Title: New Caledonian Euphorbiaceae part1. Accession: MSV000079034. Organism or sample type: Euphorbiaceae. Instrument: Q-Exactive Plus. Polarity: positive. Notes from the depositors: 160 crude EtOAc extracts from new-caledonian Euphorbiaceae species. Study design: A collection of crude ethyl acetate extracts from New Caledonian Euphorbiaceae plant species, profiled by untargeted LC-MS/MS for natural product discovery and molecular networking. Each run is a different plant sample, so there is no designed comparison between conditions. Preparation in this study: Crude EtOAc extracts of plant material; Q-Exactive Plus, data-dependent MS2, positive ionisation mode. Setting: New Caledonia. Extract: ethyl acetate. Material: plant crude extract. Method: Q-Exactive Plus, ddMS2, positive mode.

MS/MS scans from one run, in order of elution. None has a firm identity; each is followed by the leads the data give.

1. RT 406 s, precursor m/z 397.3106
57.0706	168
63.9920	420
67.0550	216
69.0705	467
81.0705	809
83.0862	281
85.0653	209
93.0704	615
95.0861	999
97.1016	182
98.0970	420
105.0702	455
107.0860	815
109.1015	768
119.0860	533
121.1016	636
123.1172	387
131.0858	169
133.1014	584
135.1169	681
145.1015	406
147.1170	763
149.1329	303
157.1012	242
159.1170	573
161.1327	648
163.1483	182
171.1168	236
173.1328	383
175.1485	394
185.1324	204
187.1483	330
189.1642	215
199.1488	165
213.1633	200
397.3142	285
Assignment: Small ions: 173.1328 C13H17+, 171.1168 C13H15+, 163.1483 C12H19+, 161.1327 C12H17+, 157.1012 C12H13+, 131.0858 C10H11+, 119.0860 C9H11+, 109.1015 C8H13+, 107.0860 C8H11+, 105.0702 C8H9+, 98.0970 C6H12N+, 97.1016 C7H13+, 95.0861 C7H11+, 93.0704 C7H9+, 85.0653 C5H9O+, 83.0862 C6H11+, 81.0705 C6H9+, 69.0705 C5H9+.

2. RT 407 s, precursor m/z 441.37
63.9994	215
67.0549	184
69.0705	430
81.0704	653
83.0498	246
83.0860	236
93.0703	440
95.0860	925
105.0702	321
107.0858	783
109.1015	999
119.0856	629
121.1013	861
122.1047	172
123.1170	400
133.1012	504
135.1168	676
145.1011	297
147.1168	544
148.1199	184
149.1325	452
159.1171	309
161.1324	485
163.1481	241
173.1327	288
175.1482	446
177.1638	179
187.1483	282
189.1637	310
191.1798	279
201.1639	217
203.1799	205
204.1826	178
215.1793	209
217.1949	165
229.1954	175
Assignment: Small ions: 173.1327 C13H17+, 163.1481 C12H19+, 161.1324 C12H17+, 119.0856 C9H11+, 109.1015 C8H13+, 107.0858 C8H11+, 105.0702 C8H9+, 95.0860 C7H11+, 93.0703 C7H9+, 83.0860 C6H11+, 83.0498 C5H7O+, 81.0704 C6H9+, 69.0705 C5H9+, 67.0549 C5H7+.

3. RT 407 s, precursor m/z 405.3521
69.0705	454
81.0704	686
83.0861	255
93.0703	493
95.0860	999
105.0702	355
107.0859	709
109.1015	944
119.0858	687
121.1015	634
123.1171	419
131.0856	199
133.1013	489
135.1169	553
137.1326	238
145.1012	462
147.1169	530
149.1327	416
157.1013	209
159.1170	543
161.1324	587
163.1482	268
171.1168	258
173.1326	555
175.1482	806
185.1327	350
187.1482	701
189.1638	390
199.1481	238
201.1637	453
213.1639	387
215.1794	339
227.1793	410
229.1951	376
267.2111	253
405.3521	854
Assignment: Small ions: 173.1326 C13H17+, 171.1168 C13H15+, 163.1482 C12H19+, 161.1324 C12H17+, 157.1013 C12H13+, 137.1326 C10H17+, 131.0856 C10H11+, 119.0858 C9H11+, 109.1015 C8H13+, 107.0859 C8H11+, 105.0702 C8H9+, 95.0860 C7H11+, 93.0703 C7H9+, 83.0861 C6H11+, 81.0704 C6H9+, 69.0705 C5H9+.

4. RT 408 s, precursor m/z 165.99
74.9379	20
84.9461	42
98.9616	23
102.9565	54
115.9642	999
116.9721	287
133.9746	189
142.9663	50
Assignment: Likely inorganic or metal-containing ion. Confidence 0.80.

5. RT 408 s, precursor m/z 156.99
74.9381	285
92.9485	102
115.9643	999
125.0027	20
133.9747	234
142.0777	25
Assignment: Likely inorganic or metal-containing ion. Confidence 0.80.

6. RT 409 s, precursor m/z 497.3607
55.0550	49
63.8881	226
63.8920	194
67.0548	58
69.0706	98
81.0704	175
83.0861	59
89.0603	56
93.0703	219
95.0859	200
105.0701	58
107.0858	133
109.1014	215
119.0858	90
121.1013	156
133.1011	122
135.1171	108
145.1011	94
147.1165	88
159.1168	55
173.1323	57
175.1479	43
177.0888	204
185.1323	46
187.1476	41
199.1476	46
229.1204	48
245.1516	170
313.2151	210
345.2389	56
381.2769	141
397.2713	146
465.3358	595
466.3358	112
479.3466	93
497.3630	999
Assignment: Small ions: 173.1323 C13H17+, 119.0858 C9H11+, 109.1014 C8H13+, 107.0858 C8H11+, 105.0701 C8H9+, 95.0859 C7H11+, 93.0703 C7H9+, 89.0603 C4H9O2+, 83.0861 C6H11+, 81.0704 C6H9+, 67.0548 C5H7+.

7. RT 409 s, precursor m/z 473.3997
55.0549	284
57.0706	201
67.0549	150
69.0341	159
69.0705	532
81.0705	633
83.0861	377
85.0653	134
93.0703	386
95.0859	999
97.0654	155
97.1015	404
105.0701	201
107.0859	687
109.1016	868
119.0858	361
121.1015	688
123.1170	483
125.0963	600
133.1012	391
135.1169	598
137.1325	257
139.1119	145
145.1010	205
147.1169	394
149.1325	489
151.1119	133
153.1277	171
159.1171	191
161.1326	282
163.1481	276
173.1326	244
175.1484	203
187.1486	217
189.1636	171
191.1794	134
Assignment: Small ions: 173.1326 C13H17+, 163.1481 C12H19+, 161.1326 C12H17+, 153.1277 C10H17O+, 151.1119 C10H15O+, 139.1119 C9H15O+, 137.1325 C10H17+, 125.0963 C8H13O+, 119.0858 C9H11+, 109.1016 C8H13+, 107.0859 C8H11+, 105.0701 C8H9+, 97.1015 C7H13+, 97.0654 C6H9O+, 95.0859 C7H11+, 93.0703 C7H9+, 85.0653 C5H9O+, 83.0861 C6H11+, 81.0705 C6H9+, 69.0705 C5H9+, 69.0341 C4H5O+, 67.0549 C5H7+.

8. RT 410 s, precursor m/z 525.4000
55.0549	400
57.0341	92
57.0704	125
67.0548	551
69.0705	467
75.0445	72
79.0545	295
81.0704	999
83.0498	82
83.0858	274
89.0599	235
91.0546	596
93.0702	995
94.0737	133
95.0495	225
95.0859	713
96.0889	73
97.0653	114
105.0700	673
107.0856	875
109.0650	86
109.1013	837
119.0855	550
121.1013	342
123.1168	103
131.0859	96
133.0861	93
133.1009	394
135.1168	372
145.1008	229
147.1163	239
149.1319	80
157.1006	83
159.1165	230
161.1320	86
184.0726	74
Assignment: Small ions: 131.0859 C10H11+, 119.0855 C9H11+, 109.1013 C8H13+, 109.0650 C7H9O+, 107.0856 C8H11+, 105.0700 C8H9+, 97.0653 C6H9O+, 95.0859 C7H11+, 95.0495 C6H7O+, 93.0702 C7H9+, 91.0546 C7H7+, 89.0599 C4H9O2+, 83.0858 C6H11+, 83.0498 C5H7O+, 81.0704 C6H9+, 79.0545 C6H7+, 75.0445 C3H7O2+, 69.0705 C5H9+, 67.0548 C5H7+, 57.0704 C4H9+, 57.0341 C3H5O+. Often a marker: 91.0546 (benzyl or tropylium), 89.0599 (polyethylene glycol unit); isomers are possible.

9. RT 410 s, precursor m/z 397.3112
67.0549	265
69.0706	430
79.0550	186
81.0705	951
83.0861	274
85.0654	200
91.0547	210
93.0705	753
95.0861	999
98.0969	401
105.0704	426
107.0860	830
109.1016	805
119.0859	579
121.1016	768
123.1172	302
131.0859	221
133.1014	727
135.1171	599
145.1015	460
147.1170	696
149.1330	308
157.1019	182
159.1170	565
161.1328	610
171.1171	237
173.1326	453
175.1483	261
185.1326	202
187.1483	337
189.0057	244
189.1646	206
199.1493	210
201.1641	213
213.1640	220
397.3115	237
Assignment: Small ions: 173.1326 C13H17+, 171.1171 C13H15+, 161.1328 C12H17+, 157.1019 C12H13+, 131.0859 C10H11+, 119.0859 C9H11+, 109.1016 C8H13+, 107.0860 C8H11+, 105.0704 C8H9+, 98.0969 C6H12N+, 95.0861 C7H11+, 93.0705 C7H9+, 91.0547 C7H7+, 85.0654 C5H9O+, 83.0861 C6H11+, 81.0705 C6H9+. Often a marker: 91.0547 (benzyl or tropylium); isomers are possible.

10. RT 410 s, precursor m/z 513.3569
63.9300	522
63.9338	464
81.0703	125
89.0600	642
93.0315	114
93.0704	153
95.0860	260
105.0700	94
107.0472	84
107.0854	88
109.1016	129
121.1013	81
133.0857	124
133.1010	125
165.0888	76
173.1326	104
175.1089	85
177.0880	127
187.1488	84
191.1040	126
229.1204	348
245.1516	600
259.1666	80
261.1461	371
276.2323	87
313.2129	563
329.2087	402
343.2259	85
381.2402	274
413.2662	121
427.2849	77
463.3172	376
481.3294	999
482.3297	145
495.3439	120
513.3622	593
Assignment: Small ions: 173.1326 C13H17+, 109.1016 C8H13+, 107.0854 C8H11+, 105.0700 C8H9+, 95.0860 C7H11+, 93.0704 C7H9+, 89.0600 C4H9O2+, 81.0703 C6H9+. Often a marker: 89.0600 (polyethylene glycol unit); isomers are possible.

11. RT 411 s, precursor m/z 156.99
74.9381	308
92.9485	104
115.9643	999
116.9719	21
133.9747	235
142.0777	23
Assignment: Likely inorganic or metal-containing ion. Confidence 0.80.

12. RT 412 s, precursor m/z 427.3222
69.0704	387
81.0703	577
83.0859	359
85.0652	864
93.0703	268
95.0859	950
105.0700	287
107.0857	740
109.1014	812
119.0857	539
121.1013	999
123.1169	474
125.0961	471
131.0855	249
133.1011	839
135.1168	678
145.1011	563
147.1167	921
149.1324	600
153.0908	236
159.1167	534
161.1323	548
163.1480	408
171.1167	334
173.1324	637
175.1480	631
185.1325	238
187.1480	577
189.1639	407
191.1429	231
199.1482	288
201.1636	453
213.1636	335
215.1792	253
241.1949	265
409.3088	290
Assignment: Small ions: 173.1324 C13H17+, 171.1167 C13H15+, 163.1480 C12H19+, 161.1323 C12H17+, 131.0855 C10H11+, 125.0961 C8H13O+, 119.0857 C9H11+, 109.1014 C8H13+, 107.0857 C8H11+, 105.0700 C8H9+, 95.0859 C7H11+, 93.0703 C7H9+, 85.0652 C5H9O+, 83.0859 C6H11+, 81.0703 C6H9+, 69.0704 C5H9+. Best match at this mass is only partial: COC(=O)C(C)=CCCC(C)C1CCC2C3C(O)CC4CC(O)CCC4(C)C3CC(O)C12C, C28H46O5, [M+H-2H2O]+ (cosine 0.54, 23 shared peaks).

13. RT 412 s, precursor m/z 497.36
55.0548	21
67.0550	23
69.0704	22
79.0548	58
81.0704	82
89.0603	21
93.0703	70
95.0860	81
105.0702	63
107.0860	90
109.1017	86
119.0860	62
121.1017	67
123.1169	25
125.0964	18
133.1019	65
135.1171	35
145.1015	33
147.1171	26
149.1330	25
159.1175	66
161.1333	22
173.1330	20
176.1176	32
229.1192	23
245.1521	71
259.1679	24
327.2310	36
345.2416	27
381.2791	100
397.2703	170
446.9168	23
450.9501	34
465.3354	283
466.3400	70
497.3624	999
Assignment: Small ions: 173.1330 C13H17+, 125.0964 C8H13O+, 119.0860 C9H11+, 109.1017 C8H13+, 107.0860 C8H11+, 105.0702 C8H9+, 95.0860 C7H11+, 93.0703 C7H9+, 89.0603 C4H9O2+, 81.0704 C6H9+, 79.0548 C6H7+, 69.0704 C5H9+, 55.0548 C4H7+.

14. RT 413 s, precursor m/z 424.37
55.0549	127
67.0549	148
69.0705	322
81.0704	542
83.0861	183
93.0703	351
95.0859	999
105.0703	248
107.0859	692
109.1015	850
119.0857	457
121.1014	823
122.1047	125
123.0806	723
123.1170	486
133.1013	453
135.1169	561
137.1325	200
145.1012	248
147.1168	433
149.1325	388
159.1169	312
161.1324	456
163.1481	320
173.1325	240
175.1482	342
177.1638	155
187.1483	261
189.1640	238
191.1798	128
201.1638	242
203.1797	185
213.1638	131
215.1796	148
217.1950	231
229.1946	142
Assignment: Small ions: 173.1325 C13H17+, 163.1481 C12H19+, 161.1324 C12H17+, 137.1325 C10H17+, 123.0806 C8H11O+, 119.0857 C9H11+, 109.1015 C8H13+, 107.0859 C8H11+, 105.0703 C8H9+, 95.0859 C7H11+, 93.0703 C7H9+, 83.0861 C6H11+, 81.0704 C6H9+, 69.0705 C5H9+, 67.0549 C5H7+.

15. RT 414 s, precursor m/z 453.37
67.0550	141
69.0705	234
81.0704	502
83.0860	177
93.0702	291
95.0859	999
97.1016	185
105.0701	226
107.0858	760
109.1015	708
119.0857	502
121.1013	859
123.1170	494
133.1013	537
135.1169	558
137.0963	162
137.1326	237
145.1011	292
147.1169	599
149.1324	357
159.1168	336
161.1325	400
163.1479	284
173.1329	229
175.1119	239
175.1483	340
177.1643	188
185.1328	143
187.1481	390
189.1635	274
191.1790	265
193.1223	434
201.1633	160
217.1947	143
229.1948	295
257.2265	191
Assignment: Small ions: 173.1329 C13H17+, 163.1479 C12H19+, 161.1325 C12H17+, 137.1326 C10H17+, 137.0963 C9H13O+, 119.0857 C9H11+, 109.1015 C8H13+, 107.0858 C8H11+, 105.0701 C8H9+, 97.1016 C7H13+, 95.0859 C7H11+, 93.0702 C7H9+, 83.0860 C6H11+, 81.0704 C6H9+, 69.0705 C5H9+.

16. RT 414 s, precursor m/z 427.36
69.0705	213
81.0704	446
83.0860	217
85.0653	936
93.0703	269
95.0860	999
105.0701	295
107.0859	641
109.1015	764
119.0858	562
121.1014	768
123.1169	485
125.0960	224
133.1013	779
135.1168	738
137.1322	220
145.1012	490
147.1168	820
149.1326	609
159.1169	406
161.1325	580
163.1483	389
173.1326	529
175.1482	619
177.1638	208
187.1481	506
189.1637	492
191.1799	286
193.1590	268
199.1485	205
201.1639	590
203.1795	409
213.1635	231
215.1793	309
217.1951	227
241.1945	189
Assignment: Small ions: 173.1326 C13H17+, 163.1483 C12H19+, 161.1325 C12H17+, 137.1322 C10H17+, 125.0960 C8H13O+, 119.0858 C9H11+, 109.1015 C8H13+, 107.0859 C8H11+, 105.0701 C8H9+, 95.0860 C7H11+, 93.0703 C7H9+, 85.0653 C5H9O+, 83.0860 C6H11+, 81.0704 C6H9+, 69.0705 C5H9+.
